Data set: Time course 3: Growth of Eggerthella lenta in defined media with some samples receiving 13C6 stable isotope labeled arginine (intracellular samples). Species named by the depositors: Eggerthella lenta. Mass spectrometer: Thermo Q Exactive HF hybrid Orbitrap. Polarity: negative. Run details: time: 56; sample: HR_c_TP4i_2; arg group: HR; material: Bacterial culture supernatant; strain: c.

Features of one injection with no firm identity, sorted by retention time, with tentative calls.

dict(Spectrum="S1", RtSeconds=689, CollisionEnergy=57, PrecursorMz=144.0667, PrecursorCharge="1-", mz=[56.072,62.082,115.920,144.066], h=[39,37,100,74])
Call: Ion formula probably C6H10NO3-.

dict(Spectrum="S2", RtSeconds=689, CollisionEnergy=57, PrecursorMz=112.9857, mz=[65.490,68.996,92.275,104.899], h=[5,100,5,4], annotation=["","CF3-","",""])
Call: [M-H]- of C2HF3O2, probably Trifluoroacetic acid, O=C(O)C(F)(F)F. This scan alone may not settle the call.
Possible structures for C2HF3O2 [M-H]- (probability): Trifluoroacetic acid, O=C(O)C(F)(F)F: 72% | something else: 28%

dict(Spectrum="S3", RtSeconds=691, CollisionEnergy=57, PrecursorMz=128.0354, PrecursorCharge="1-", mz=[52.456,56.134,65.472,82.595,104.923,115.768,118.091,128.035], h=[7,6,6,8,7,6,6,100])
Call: Ion formula C5H6NO3-; adduct and structure open. This scan alone may not settle the call.

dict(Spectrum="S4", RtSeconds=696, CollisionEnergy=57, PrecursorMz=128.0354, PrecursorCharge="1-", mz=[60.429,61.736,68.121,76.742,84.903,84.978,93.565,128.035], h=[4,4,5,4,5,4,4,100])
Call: Ion formula probably C5H6NO3-. This scan alone may not settle the call.

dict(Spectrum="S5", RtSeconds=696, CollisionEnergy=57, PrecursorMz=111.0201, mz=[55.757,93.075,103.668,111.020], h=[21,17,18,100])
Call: Ion formula C4H3N2O2-; adduct and structure open. This scan alone may not settle the call.

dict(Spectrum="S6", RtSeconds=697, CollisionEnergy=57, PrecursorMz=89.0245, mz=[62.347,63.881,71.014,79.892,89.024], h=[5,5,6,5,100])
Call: Ion C3H5O3-, likely [M-H]- of C3H6O3; structure open.

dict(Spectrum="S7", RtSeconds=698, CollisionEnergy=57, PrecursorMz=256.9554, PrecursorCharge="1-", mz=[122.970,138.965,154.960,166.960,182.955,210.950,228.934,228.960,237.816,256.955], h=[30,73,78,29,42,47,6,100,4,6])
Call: Likely inorganic or metal-containing ion.

dict(Spectrum="S8", RtSeconds=699, CollisionEnergy=57, PrecursorMz=112.9857, mz=[51.695,56.801,63.716,68.996,77.803,84.202,112.986], h=[4,4,3,100,4,4,5], annotation=["","","","CF3-","","","precursor"])
Call: Tentatively Trifluoroacetic acid, O=C(O)C(F)(F)F (C2HF3O2, [M-H]-). This scan alone may not settle the call.
Possible structures for C2HF3O2 [M-H]- (probability): Trifluoroacetic acid, O=C(O)C(F)(F)F: 64% | 2,2-difluoro-2-hydroxyacetyl fluoride, O=C(F)C(O)(F)F: 6% | 3,3,4-trifluorodioxetane, FC1OOC1(F)F: 3% | something else: 27%
